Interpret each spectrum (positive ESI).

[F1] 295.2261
[277.216, 65](C18H29O2+ (H2O lost)) [179.143, 46](C12H19O+ (C6H12O2 lost)) [161.132, 42](C12H17+ (C6H14O3 lost)) [157.049, 42] [151.112, 57](C10H15O+ (C8H16O2 lost)) [147.117, 39](C11H15+ (C7H16O3 lost)) [135.117, 54](C10H15+ (C8H16O3 lost)) [133.101, 49](C10H13+ (C8H18O3 lost)) [121.101, 56](C9H13+ (C9H18O3 lost)) [119.085, 34](C9H11+ (C9H20O3 lost)) [109.101, 35](C8H13+ (C10H18O3 lost)) [107.085, 59](C8H11+ (C10H20O3 lost)) [105.070, 45](C8H9+ (C10H22O3 lost)) [95.085, 58](C7H11+) [95.049, 50](C6H7O+) [93.070, 100](C7H9+) [91.054, 45](C7H7+) [81.070, 76](C6H9+) [79.054, 57](C6H7+) [71.085, 35](C5H11+) [69.070, 31](C5H9+) [67.054, 54](C5H7+)
Interpretation: Tentatively the lipid FA 18:3;O (C18H30O3, [M+H]+). RT 11.3 min.

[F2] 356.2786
[331.061, 5] [313.048, 5] [301.049, 5] [283.145, 6] [253.979, 4] [250.189, 6] [249.184, 90] [216.043, 4] [177.091, 49](C11H13O2+ (C9H25NO2 lost)) [176.120, 33](C12H16O+•) [162.100, 5] [161.931, 4] [161.096, 100](C11H13O+ (C9H25NO3 lost)) [159.081, 4] [135.118, 4] [133.064, 5](C9H9O+) [121.101, 4] [118.078, 23](C9H10+•) [108.122, 3] [95.085, 8](C7H11+) [81.069, 5](C6H9+) [67.054, 3]
Interpretation: [M+NH4]+ of C20H34O4; best candidate, uncertain: 1,4-bis(2-tert-butylperoxypropan-2-yl)benzene, CC(C)(C)OOC(C)(C)c1ccc(C(C)(C)OOC(C)(C)C)cc1. RT 11.1 min.
Chance of each structure for C20H34O4 [M+NH4]+: 1,4-bis(2-tert-butylperoxypropan-2-yl)benzene, CC(C)(C)OOC(C)(C)c1ccc(C(C)(C)OOC(C)(C)C)cc1, p=0.55 | something else, p=0.45

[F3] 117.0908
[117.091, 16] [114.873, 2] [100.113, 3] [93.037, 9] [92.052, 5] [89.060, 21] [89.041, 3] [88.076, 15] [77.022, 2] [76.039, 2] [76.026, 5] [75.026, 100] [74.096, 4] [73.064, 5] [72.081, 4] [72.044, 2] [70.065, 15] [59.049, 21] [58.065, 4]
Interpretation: Neutral losses: C2H4 to 89.060. Fragments with one fitting formula: 89.060 C4H9O2+, 88.076 C4H10NO+, 73.064 C4H9O+, 70.065 C4H8N+, 59.049 C3H7O+. No confident formula. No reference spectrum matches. RT 11.2 min.

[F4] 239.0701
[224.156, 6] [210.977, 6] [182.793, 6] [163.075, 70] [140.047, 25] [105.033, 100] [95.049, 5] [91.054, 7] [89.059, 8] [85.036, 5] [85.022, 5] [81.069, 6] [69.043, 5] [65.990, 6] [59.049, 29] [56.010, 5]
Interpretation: Composition C15H11O3+; not identified further. RT 11.2 min.

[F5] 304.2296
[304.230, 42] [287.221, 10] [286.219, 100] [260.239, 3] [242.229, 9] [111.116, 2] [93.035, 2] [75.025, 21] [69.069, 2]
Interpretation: Neutral losses: H2O to 286.219. Ranked ion formulas (unconfirmed): C16H34NO2S+ 0.11. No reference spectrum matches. RT 11.2 min.

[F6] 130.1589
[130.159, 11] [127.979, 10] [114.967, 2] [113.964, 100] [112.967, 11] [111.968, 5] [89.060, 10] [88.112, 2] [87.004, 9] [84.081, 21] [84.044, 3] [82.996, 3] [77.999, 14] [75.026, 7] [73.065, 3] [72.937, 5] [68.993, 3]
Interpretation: Best ion formula, uncertain: C8H20N+. Possibly formed in the source. Some main peaks are unassigned, so the spectrum may be mixed. RT 11.3 min.

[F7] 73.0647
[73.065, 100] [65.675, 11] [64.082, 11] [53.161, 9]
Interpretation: Composition C4H9O+; not identified further. A better scan would help confirm this. RT 11.4 min.

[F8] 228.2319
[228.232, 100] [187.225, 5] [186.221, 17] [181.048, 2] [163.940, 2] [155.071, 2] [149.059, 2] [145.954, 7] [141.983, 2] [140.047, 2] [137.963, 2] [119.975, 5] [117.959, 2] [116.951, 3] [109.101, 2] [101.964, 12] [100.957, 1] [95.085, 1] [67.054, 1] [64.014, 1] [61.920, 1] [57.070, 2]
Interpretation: Ion C14H30NO+, likely [M+H]+ of C14H29NO; structure open. RT 11.4 min.

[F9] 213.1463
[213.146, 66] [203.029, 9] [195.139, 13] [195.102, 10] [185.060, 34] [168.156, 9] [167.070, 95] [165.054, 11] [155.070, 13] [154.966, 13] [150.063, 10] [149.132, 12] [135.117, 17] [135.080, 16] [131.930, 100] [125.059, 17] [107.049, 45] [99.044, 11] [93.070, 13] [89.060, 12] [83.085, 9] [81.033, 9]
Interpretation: Best ion formula, uncertain: C10H22NaO3+. This ion alone may not settle the call. RT 11.2 min.

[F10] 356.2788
[321.280, 17] [315.228, 38] [249.184, 96] [201.162, 4] [177.091, 48](C11H13O2+ (C9H25NO2 lost)) [176.119, 29](C12H16O+•) [175.111, 7](C12H15O+ (C8H23NO3 lost)) [161.096, 100](C11H13O+ (C9H25NO3 lost)) [159.028, 5] [151.148, 7](C11H19+) [118.078, 18](C9H10+•) [109.101, 10](C8H13+) [95.085, 6](C7H11+) [75.026, 6]
Interpretation: [M+NH4]+ of C20H34O4; best candidate, uncertain: 1,4-bis(2-tert-butylperoxypropan-2-yl)benzene, CC(C)(C)OOC(C)(C)c1ccc(C(C)(C)OOC(C)(C)C)cc1. RT 11.5 min.
Chance of each structure for C20H34O4 [M+NH4]+: 1,4-bis(2-tert-butylperoxypropan-2-yl)benzene, CC(C)(C)OOC(C)(C)c1ccc(C(C)(C)OOC(C)(C)C)cc1, p=0.54 | something else, p=0.46

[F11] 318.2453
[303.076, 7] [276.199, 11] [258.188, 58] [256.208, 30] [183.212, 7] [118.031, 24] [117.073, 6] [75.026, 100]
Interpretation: Neutral losses: C3H6 to 276.199. Ranked ion formulas (unconfirmed): C17H36NO2S+ 0.10. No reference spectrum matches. RT 11.4 min.

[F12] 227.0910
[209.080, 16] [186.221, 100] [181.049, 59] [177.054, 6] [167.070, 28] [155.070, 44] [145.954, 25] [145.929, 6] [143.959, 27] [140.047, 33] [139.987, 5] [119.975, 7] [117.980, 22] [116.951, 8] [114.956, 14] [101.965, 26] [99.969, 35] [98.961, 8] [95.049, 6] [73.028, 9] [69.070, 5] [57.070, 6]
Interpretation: Ion C11H15O5+, likely [M+H]+ of C11H14O5; structure open. Some main peaks are unassigned, so the spectrum may be mixed. RT 11.2 min.

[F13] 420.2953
[360.235, 22] [306.988, 6] [304.231, 8] [286.219, 12] [216.894, 5] [185.081, 23](C9H13O4+) [171.137, 6](C10H19O2+) [167.056, 7] [157.013, 10](C6H5O5+) [149.045, 62](C5H9O5+) [149.023, 11](C8H5O3+) [139.002, 57] [134.123, 4] [129.018, 100](C5H5O4+) [117.073, 7] [111.008, 37](C5H3O3+) [95.865, 5] [79.053, 5](C6H7+) [75.026, 78] [74.096, 24]
Interpretation: Best ion formula, uncertain: C21H42NO7+. RT 11.5 min.

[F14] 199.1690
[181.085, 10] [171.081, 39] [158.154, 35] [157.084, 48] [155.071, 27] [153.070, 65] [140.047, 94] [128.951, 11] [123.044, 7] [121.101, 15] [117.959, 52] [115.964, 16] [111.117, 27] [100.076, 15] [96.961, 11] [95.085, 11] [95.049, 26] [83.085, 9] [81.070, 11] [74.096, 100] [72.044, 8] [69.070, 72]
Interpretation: Ion C12H23O2+, likely [M+H]+ of C12H22O2; structure open. Some main peaks are unassigned, so the spectrum may be mixed. RT 11.3 min.

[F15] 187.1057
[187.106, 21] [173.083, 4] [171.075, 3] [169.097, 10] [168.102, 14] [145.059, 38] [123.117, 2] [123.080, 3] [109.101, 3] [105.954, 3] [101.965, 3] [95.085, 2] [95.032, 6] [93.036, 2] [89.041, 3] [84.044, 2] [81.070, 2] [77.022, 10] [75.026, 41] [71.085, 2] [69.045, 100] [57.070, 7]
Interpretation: Neutral losses: C3H6 to 145.059. Fragments with one fitting formula: 169.097 C8H13N2O2+, 69.045 C3H5N2+, 57.070 C4H9+. No confident formula. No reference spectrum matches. RT 11.3 min.

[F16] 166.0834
[166.084, 54](C7H13NNaO2+ (precursor)) [149.096, 3] [149.023, 36] [147.044, 12] [142.967, 25] [139.053, 3] [125.964, 7] [124.956, 16] [111.020, 24] [107.085, 7] [105.069, 4] [84.959, 6] [79.054, 4](C6H7+ (CH6NNaO2 lost)) [73.065, 100](C4H9O+ (C3H4NNaO lost)) [59.049, 42](C3H7O+ (C4H6NNaO lost))
Interpretation: Best ion formula, uncertain: C7H13NNaO2+. This ion alone may not settle the call. RT 11.1 min.

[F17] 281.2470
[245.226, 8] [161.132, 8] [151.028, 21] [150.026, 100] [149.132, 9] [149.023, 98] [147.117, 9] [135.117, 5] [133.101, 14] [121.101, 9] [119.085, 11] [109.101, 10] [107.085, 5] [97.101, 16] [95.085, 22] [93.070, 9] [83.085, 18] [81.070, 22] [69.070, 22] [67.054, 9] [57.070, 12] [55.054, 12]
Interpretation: Composition C18H33O2+; not identified further. Some main peaks are unassigned, so the spectrum may be mixed. RT 11.2 min.

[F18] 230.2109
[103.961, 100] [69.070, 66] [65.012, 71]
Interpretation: Best ion formula, uncertain: C13H28NO2+. A better scan would help confirm this. RT 11.1 min.

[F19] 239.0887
[239.089, 15](C10H16NaO5+ (precursor)) [163.075, 60](C10H11O2+ (H5NaO3 lost)) [161.061, 6] [155.070, 8](C8H11O3+ (C2H5NaO2 lost)) [140.046, 30](C7H8O3+•) [133.064, 7](C9H9O+ (CH7NaO4 lost)) [123.079, 7](C6H12NaO+ (C4H4O4 lost)) [106.036, 7] [105.033, 100](C7H5O+ (C3H11NaO4 lost)) [91.054, 6](C7H7+ (C3H9NaO5 lost)) [66.062, 6] [59.049, 30](C3H7O+ (C7H9NaO4 lost))
Interpretation: [M+Na]+ of C10H16O5; best candidate, uncertain: Lactone G (AA-DEG), O=C1CCCCC(=O)OCCOCCO1. This ion alone may not settle the call. RT 11.5 min.

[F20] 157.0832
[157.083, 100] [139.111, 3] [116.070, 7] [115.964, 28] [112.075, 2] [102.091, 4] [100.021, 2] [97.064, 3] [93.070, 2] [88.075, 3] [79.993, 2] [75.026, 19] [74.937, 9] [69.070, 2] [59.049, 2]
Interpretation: Composition C6H14NaO3+; not identified further. This ion alone may not settle the call. RT 11.4 min.

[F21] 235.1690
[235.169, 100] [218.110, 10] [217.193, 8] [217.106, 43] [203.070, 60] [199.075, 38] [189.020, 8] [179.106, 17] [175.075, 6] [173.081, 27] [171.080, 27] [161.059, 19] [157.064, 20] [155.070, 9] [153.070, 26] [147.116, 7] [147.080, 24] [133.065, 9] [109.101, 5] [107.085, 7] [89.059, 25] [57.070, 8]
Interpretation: Best ion formula, uncertain: C15H23O2+. A better scan would help confirm this. Some main peaks are unassigned, so the spectrum may be mixed. RT 11.1 min.

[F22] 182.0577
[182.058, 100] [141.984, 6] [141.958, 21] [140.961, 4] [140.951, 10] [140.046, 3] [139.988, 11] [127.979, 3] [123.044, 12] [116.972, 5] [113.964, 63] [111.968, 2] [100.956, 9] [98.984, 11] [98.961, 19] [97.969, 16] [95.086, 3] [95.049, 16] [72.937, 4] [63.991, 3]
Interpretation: Reads as inorganic or metal-containing ion. RT 11.5 min.

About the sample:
The study covers: Aspergillaceae sp., Meruliaceae sp.
Instrument: Q Exactive Plus
Material: unwetted wood shavings
Extract: 50/50 methanol/water
Data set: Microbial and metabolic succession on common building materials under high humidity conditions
Keywords: metabolomics, built environment, wood
